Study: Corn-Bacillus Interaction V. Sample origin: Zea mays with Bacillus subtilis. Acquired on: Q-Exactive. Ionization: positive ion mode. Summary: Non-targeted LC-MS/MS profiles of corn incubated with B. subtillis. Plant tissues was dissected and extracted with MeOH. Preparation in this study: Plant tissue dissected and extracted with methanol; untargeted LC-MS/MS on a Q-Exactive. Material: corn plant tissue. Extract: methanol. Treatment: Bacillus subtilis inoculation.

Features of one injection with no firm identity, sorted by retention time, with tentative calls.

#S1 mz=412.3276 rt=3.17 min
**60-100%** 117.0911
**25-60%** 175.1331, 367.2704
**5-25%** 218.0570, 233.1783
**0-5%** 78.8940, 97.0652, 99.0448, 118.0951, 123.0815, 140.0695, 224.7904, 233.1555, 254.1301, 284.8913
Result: Ion formula probably C20H46NO7+.
Fragment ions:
- 97.0652: C6H9O+
- 117.0911: C6H13O2+
- 175.1331: C9H19O3+
- 367.2704: C18H39O7+
Chance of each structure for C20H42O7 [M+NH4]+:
- CCOCC(C)OCC(C)OCC(C)OCC(C)OCC(C)OCC(C)O (32%)
- CCOC(C)COC(C)COC(C)COC(C)COC(C)COC(C)CO (15%)
- none of these (53%)

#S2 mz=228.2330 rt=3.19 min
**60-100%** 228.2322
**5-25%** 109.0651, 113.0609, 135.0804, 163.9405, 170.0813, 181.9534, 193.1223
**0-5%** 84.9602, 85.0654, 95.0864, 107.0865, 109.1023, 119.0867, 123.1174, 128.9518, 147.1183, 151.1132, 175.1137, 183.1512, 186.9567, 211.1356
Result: Ion formula probably C14H30NO+. A better scan would help confirm this.

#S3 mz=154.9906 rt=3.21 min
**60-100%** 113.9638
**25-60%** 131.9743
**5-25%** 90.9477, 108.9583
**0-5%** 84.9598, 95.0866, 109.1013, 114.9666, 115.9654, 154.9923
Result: Likely inorganic or metal-containing ion.

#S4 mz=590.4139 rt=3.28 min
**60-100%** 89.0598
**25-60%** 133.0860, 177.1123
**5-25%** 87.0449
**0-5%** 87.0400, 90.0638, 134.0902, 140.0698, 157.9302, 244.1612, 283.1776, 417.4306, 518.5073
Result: Ion C27H60NO12+, likely [M+NH4]+ of C27H56O12; structure open. Class: Organooxygen compounds.
Fragment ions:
- 87.0449: C4H7O2+
- 89.0598: C4H9O2+
- 133.0860: C6H13O3+
- 177.1123: C8H17O4+
Chance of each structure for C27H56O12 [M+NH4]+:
- CC(CO)OCC(C)OCC(C)OCC(C)OCC(C)OCCOCCOCCOCCOCCOCCO (in silico) (13%)
- CCC(C)COCCOCCOCCOCCOCCOCCOCCOCCOCCOCCOCCO (7%)
- CCCCCOCCOCCOCCOCCOCCOCCOCCOCCOCCOCCOCCO (3%)
- none of these (77%)

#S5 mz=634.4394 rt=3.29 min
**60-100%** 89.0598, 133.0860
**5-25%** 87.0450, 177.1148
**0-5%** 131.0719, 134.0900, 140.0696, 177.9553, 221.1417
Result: Ion formula probably C29H64NO13+.
Fragment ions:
- 87.0450: C4H7O2+
- 89.0598: C4H9O2+
- 133.0860: C6H13O3+
Chance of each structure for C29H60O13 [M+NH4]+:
- CC(CO)OCC(C)OCC(C)OCC(C)OCC(C)OCCOCCOCCOCCOCCOCCOCCO (in silico) (13%)
- CCC(C)COCCOCCOCCOCCOCCOCCOCCOCCOCCOCCOCCOCCO (4%)
- none of these (83%)

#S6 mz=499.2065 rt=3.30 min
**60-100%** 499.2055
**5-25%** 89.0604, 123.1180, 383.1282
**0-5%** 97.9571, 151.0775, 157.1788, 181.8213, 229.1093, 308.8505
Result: By mass alone: 123.1180 C9H15+, 89.0604 C4H9O2+. Often a marker: 89.0604 (polyethylene glycol unit); isomers are possible. Formula: undetermined. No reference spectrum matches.

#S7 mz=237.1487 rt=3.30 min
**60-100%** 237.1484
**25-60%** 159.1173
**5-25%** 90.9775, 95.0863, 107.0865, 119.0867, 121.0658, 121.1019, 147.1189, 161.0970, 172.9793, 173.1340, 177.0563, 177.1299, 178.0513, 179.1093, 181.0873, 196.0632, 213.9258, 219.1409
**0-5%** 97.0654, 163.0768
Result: The ion is C14H21O3+.

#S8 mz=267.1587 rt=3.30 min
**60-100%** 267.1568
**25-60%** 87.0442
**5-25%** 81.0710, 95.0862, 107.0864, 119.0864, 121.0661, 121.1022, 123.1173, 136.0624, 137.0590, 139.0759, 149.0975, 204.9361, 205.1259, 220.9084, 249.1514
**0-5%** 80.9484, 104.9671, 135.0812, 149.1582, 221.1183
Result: By mass alone: 135.0812 C9H11O+, 123.1173 C9H15+, 121.1022 C9H13+, 119.0864 C9H11+, 107.0864 C8H11+, 95.0862 C7H11+, 87.0442 C4H7O2+, 81.0710 C6H9+. Formula: undetermined. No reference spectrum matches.

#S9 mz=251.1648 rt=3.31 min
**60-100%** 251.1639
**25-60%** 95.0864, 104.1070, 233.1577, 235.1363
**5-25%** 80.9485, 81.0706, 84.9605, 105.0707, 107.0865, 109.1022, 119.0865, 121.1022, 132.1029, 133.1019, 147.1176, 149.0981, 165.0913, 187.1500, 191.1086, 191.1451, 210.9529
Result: The ion is C15H23O3+. A better scan would help confirm this.

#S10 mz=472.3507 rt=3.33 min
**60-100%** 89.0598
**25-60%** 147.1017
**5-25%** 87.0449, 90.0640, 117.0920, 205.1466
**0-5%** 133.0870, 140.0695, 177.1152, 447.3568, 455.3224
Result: Ion C22H50NO9+, likely [M+NH4]+ of C22H46O9; structure open. Class: Organooxygen compounds.
Fragment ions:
- 87.0449: C4H7O2+
- 89.0598: C4H9O2+
- 117.0920: C6H13O2+
- 147.1017: C7H15O3+
- 205.1466: C13H19NO+•
Chance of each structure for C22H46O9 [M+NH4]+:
- CC(CO)OCC(C)OCC(C)OCC(C)OCC(C)OCC(C)OCCOCCO (in silico) (14%)
- none of these (86%)

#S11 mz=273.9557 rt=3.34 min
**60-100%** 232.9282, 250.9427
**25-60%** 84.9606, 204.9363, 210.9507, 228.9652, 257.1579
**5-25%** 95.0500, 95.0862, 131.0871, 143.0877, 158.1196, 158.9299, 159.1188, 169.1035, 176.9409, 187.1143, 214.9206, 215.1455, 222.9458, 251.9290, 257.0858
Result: Likely inorganic or metal-containing ion.

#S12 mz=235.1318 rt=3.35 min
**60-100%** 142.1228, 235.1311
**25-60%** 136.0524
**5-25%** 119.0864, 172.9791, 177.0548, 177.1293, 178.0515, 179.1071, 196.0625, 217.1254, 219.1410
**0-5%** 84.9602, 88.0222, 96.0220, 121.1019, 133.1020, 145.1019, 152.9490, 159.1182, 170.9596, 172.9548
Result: The ion is C14H19O3+. A better scan would help confirm this.
Fragment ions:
- 119.0864: C9H11+
- 121.1019: C9H13+
- 133.1020: C10H13+
- 136.0524: C8H8O2+•
- 145.1019: C11H13+
- 177.0548: C10H9O3+
- 179.1071: C11H15O2+
- 235.1311: C14H19O3+ precursor

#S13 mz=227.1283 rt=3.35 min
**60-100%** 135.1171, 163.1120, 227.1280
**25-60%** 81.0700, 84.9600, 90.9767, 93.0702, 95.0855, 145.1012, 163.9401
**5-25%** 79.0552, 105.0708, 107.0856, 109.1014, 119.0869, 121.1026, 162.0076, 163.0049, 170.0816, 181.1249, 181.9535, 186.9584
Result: Ion C12H19O4+, likely [M+H]+ of C12H18O4; structure open.
Fragment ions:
- 79.0552: C6H7+
- 81.0700: C6H9+
- 93.0702: C7H9+
- 95.0855: C7H11+
- 105.0708: C8H9+
- 107.0856: C8H11+
- 109.1014: C8H13+
- 135.1171: C10H15+
- 145.1012: C11H13+
- 163.1120: C11H15O+
- 227.1280: C12H19O4+ precursor

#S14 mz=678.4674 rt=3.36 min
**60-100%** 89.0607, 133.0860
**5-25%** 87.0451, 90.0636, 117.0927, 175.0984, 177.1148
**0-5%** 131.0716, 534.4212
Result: Ion formula probably C31H68NO14+. Class: Organooxygen compounds. A better scan would help confirm this.
Fragment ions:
- 87.0451: C4H7O2+
- 89.0607: C4H9O2+
- 133.0860: C6H13O3+
- 177.1148: C11H15NO+•

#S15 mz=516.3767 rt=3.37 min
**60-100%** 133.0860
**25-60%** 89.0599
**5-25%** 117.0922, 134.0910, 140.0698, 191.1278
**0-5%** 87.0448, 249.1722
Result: Ion formula probably C24H54NO10+. Class: Organooxygen compounds.
Fragment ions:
- 89.0599: C4H9O2+
- 133.0860: C6H13O3+
- 191.1278: C9H19O4+
Chance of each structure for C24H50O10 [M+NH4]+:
- CC(CO)OCC(C)OCC(C)OCC(C)OCC(C)OCC(C)OCCOCCOCCO (in silico) (15%)
- none of these (85%)

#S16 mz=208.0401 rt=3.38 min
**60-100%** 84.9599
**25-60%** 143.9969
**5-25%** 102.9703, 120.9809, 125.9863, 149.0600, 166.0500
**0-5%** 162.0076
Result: Probably not a sample metabolite as such: calcium adduct ion, CaC7H10N3O2+.

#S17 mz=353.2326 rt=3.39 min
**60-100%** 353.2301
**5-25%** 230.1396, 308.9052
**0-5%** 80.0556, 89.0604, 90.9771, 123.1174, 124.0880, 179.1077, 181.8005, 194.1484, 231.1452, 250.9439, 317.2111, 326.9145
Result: Ion formula probably C20H33O5+. A better scan would help confirm this.

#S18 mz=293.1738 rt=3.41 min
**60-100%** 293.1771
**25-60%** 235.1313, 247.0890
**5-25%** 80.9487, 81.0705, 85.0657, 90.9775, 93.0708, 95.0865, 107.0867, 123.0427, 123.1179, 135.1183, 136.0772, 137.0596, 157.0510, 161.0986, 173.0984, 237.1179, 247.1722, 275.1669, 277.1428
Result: Ion formula probably C17H25O4+. A better scan would help confirm this.

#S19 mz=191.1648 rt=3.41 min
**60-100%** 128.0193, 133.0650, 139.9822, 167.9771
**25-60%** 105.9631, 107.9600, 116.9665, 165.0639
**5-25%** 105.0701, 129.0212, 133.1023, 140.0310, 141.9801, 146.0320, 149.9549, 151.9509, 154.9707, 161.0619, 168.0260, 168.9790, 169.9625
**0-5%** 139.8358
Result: Formula: undetermined. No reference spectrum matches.

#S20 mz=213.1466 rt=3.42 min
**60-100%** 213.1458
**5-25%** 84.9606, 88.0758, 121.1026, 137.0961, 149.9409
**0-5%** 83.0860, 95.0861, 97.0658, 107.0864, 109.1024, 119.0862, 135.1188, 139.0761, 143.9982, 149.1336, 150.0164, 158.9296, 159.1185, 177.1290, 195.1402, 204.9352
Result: Formula: undetermined. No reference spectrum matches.

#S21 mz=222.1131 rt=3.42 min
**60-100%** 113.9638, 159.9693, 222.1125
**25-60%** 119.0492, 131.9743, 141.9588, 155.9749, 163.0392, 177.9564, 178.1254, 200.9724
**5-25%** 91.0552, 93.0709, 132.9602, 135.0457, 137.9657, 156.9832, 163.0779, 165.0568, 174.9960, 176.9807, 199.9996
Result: The ion is C12H16NO3+. A better scan would help confirm this. Much of the strong signal is not assigned to this ion.

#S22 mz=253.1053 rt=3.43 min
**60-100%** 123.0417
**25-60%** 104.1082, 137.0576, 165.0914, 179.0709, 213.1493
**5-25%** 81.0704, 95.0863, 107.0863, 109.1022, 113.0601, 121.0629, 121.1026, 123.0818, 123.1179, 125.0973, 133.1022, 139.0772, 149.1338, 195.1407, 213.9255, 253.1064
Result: Ion formula probably C11H18NaO5+.
Fragment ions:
- 81.0704: C6H9+
- 95.0863: C7H11+
- 107.0863: C8H11+
- 109.1022: C8H13+
- 113.0601: C6H9O2+
- 121.0629: C6H10NaO+
- 123.0417: C5H8NaO2+
- 123.1179: C9H15+
- 133.1022: C10H13+
- 137.0576: C6H10NaO2+
- 165.0914: C10H13O2+
- 179.0709: C10H11O3+
- 253.1064: C11H18NaO5+ precursor
